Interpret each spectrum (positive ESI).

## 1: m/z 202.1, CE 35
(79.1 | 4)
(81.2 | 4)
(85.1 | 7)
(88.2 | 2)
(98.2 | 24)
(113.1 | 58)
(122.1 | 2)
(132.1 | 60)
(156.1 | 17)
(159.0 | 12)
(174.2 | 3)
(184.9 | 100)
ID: Ion formula probably C9H16NO2S+. This spectrum alone may not be enough to confirm it. Observed at 21.2 min.

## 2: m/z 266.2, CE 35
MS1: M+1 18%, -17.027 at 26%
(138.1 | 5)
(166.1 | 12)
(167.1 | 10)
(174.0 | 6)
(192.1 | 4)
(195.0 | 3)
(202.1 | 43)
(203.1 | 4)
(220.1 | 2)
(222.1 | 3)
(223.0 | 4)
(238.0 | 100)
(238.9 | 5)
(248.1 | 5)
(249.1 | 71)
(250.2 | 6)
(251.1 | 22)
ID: Ion formula probably C13H32NO4+. This spectrum alone may not be enough to confirm it. Observed at 22.4 min.

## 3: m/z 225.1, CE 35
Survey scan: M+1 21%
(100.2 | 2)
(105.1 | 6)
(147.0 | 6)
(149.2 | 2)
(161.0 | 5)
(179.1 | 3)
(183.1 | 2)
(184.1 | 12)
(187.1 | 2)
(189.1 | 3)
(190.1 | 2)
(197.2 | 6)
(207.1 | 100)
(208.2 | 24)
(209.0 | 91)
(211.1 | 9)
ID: Ion formula probably C13H21O3+. This spectrum alone may not be enough to confirm it. Observed at 23.1 min.
